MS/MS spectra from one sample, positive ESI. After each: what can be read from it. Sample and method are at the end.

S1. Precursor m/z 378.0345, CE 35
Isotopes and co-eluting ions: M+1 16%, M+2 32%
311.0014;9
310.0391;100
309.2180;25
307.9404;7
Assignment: Reads as inorganic or metal-containing ion. This scan alone may not settle the call. Estimated probability 0.78. Observed at 656 s.

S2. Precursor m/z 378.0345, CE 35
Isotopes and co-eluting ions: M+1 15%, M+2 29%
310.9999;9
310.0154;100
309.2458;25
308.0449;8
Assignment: Reads as inorganic or metal-containing ion. This scan alone may not settle the call. Estimated probability 0.78. Observed at 666 s.

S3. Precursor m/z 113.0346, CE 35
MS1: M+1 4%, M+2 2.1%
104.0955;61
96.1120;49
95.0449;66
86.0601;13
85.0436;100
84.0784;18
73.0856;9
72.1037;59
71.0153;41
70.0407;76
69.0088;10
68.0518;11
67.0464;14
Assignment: Tentative composition C4H5N2O2+. This scan alone may not settle the call. Much of the strong signal is not assigned to this ion. Observed at 667 s.

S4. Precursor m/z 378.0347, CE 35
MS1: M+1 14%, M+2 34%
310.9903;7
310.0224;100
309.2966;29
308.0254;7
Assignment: Reads as inorganic or metal-containing ion. This scan alone may not settle the call. Estimated probability 0.78. Observed at 674 s.

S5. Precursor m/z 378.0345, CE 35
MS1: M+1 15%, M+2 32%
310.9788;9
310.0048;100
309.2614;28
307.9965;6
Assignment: Reads as inorganic or metal-containing ion. This scan alone may not settle the call. Estimated probability 0.78. Observed at 652 s.

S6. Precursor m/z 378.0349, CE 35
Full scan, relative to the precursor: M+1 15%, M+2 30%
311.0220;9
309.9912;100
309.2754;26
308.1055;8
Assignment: Reads as inorganic or metal-containing ion. This scan alone may not settle the call. Estimated probability 0.78. Observed at 668 s.

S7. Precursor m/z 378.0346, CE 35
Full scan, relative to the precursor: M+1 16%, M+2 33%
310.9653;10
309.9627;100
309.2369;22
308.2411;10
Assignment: Reads as inorganic or metal-containing ion. This scan alone may not settle the call. Estimated probability 0.78. Observed at 678 s.

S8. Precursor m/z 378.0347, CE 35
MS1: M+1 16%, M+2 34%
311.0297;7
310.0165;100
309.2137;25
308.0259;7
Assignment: Reads as inorganic or metal-containing ion. This scan alone may not settle the call. Estimated probability 0.78. Observed at 670 s.

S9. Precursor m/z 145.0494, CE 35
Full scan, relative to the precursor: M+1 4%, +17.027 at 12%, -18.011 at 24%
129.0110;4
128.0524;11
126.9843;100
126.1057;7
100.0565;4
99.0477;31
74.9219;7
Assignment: Tentative composition C6H9O4+. This scan alone may not settle the call. Much of the strong signal is not assigned to this ion. Observed at 648 s.

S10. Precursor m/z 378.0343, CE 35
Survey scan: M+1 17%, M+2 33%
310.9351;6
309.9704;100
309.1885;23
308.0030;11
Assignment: Reads as inorganic or metal-containing ion. This scan alone may not settle the call. Estimated probability 0.78. Observed at 650 s.

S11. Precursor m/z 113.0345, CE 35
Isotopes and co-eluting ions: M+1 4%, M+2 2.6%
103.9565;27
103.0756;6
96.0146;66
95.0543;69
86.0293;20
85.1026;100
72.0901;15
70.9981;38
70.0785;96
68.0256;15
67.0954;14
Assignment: Tentative composition C4H5N2O2+. This scan alone may not settle the call. Much of the strong signal is not assigned to this ion. Observed at 658 s.

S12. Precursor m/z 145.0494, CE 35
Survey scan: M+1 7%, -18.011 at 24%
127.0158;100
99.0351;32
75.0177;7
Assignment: Tentative composition C6H9O4+. This scan alone may not settle the call. Much of the strong signal is not assigned to this ion. Observed at 653 s.

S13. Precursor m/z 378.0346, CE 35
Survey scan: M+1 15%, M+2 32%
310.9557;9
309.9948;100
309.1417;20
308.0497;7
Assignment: Reads as inorganic or metal-containing ion. This scan alone may not settle the call. Estimated probability 0.78. Observed at 664 s.

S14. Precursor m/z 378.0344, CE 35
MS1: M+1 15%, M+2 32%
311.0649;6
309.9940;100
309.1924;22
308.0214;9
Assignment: Reads as inorganic or metal-containing ion. This scan alone may not settle the call. Estimated probability 0.78. Observed at 654 s.

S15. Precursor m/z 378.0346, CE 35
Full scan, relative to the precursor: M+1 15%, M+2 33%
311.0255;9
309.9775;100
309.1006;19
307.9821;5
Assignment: Reads as inorganic or metal-containing ion. This scan alone may not settle the call. Estimated probability 0.78. Observed at 662 s.

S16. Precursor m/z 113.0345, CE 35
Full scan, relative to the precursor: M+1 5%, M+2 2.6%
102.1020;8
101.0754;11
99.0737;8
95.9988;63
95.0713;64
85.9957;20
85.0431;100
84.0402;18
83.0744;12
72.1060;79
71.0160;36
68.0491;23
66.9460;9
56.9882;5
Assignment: Tentative composition C4H5N2O2+. This scan alone may not settle the call. Much of the strong signal is not assigned to this ion. Observed at 678 s.

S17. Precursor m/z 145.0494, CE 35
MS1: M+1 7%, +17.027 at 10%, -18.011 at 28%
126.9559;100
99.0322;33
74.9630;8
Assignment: Tentative composition C6H9O4+. This scan alone may not settle the call. Much of the strong signal is not assigned to this ion. Observed at 655 s.

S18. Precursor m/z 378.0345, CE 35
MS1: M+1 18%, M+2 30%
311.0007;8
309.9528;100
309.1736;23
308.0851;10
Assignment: Reads as inorganic or metal-containing ion. This scan alone may not settle the call. Estimated probability 0.78. Observed at 676 s.

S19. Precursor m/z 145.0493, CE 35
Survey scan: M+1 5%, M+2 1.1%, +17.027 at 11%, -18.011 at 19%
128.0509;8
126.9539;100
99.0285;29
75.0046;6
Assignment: Tentative composition C6H9O4+. This scan alone may not settle the call. Much of the strong signal is not assigned to this ion. Observed at 650 s.

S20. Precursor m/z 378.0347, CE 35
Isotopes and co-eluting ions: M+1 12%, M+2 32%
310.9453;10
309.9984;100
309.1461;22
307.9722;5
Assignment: Reads as inorganic or metal-containing ion. This scan alone may not settle the call. Estimated probability 0.78. Observed at 658 s.

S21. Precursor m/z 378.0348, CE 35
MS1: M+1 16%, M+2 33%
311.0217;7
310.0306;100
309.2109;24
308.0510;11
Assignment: Reads as inorganic or metal-containing ion. This scan alone may not settle the call. Estimated probability 0.78. Observed at 660 s.

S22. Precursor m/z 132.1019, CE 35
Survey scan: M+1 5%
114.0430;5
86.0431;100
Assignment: Tentative composition C6H14NO2+. Much of the strong signal is not assigned to this ion. Observed at 672 s.

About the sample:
Listed for the study as a whole: Jatropha curcas, blank sample
Mass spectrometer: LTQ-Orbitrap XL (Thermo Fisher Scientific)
Sample: tissue: fruit; dev stage: stage 1 (female flower-buds); organism: Jatropha curcas
Data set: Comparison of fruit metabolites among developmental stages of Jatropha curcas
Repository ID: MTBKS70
